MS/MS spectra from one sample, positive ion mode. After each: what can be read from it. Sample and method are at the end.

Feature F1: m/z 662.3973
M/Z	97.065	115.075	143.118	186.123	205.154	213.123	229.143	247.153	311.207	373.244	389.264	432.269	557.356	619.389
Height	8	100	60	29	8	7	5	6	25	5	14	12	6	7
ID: Fragments with one fitting formula: 143.118 C7H15N2O+, 115.075 C6H11O2+, 97.065 C6H9O+. Ranked ion formulas (unconfirmed): C33H57N3NaO9+ (score 0.25, explains 100%). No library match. Eluted at 4.3 min.

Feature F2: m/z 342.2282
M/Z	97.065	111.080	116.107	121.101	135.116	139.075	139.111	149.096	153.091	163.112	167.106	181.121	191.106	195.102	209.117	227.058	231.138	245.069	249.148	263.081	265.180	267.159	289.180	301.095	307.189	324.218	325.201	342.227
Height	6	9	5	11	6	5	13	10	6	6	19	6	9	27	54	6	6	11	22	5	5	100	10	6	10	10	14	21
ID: Likely calcium adduct ion: CaC15H37NO3Na+. Eluted at 4.3 min.

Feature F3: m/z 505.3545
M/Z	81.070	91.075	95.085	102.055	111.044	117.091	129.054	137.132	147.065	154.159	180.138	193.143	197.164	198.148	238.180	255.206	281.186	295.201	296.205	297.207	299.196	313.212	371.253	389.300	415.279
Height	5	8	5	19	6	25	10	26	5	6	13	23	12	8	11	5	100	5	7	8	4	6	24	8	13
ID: Fragments with one fitting formula: 154.159 C10H20N+, 137.132 C10H17+, 129.054 C6H9O3+, 117.091 C6H13O2+, 111.044 C6H7O2+, 102.055 C4H8NO2+, 91.075 C4H11O2+, 81.070 C6H9+. No confident formula. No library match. Eluted at 4.3 min.

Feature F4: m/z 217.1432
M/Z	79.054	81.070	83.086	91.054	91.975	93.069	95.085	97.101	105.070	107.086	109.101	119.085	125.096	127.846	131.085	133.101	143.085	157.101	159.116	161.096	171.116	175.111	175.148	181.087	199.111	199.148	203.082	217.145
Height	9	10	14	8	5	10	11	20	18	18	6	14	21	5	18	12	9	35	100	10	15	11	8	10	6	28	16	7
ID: Likely formula C11H20O4 ([M+H]+, ion C11H21O4+). Eluted at 4.3 min.

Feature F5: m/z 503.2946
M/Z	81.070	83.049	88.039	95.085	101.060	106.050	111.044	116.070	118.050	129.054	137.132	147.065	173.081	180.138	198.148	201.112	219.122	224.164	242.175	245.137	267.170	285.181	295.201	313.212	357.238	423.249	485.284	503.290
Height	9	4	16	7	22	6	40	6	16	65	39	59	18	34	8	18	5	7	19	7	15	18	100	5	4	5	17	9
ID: Likely formula C24H42N2O9 ([M+H]+, ion C24H43N2O9+). Eluted at 4.3 min.
Peak assignments: 503.290: C24H43N2O9+ (precursor); 485.284: C24H41N2O8+; 423.249: C22H35N2O6+; 357.238: C18H33N2O5+; 313.212: C16H29N2O4+; 295.201: C16H27N2O3+; 285.181: C14H25N2O4+; 267.170: C14H23N2O3+; 245.137: C12H21O5+; 242.175: C13H24NO3+; 224.164: C13H22NO2+; 219.122: C10H19O5+; 201.112: C10H17O4+; 198.148: C11H20NO2+; 180.138: C11H18NO+; 173.081: C8H13O4+; 147.065: C6H11O4+; 137.132: C10H17+; 129.054: C6H9O3+; 118.050: C4H8NO3+; 116.070: C5H10NO2+; 111.044: C6H7O2+; 106.050: C3H8NO3+; 101.060: C5H9O2+; 95.085: C7H11+; 88.039: C3H6NO2+; 83.049: C5H7O+; 81.070: C6H9+

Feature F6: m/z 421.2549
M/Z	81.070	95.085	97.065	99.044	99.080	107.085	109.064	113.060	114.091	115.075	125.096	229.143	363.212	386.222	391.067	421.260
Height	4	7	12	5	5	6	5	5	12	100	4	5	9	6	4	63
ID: Fragments with one fitting formula: 115.075 C6H11O2+, 114.091 C6H12NO+, 113.060 C6H9O2+, 107.085 C8H11+, 99.080 C6H11O+, 99.044 C5H7O2+, 97.065 C6H9O+, 95.085 C7H11+. Ranked ion formulas (unconfirmed): C19H37N2O8+ (score 0.33, explains 92%). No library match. Eluted at 4.4 min.

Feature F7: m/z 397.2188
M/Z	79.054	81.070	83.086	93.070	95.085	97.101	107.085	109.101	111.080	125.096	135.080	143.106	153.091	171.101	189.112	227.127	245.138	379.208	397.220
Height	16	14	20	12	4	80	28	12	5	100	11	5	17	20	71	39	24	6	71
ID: Tentative composition C19H34NaO7+. This ion alone may not settle the call. Eluted at 4.4 min.
Peak assignments: 397.220: C19H34NaO7+ (precursor); 379.208: C19H32NaO6+; 245.138: C12H21O5+; 227.127: C12H19O4+; 189.112: C9H17O4+; 171.101: C9H15O3+; 153.091: C9H13O2+; 143.106: C8H15O2+; 135.080: C9H11O+; 125.096: C8H13O+; 111.080: C7H11O+; 109.101: C8H13+; 107.085: C8H11+; 97.101: C7H13+; 95.085: C7H11+; 93.070: C7H9+; 83.086: C6H11+; 81.070: C6H9+; 79.054: C6H7+

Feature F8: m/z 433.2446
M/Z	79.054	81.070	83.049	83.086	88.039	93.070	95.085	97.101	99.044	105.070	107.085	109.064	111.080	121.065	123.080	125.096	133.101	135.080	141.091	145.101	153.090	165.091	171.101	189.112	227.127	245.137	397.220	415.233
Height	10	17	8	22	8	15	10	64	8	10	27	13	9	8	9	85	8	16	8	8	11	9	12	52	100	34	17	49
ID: Likely magnesium adduct ion: MgC18H39N3O5S+. Eluted at 4.4 min.

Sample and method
Species named by the depositors: Homo sapiens
Acquired on: Q Exactive
Preparation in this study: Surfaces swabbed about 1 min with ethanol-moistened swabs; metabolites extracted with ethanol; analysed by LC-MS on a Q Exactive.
Setting: house
Material: surface swab
Extract: ethanol
Title: Homechem LCMS data
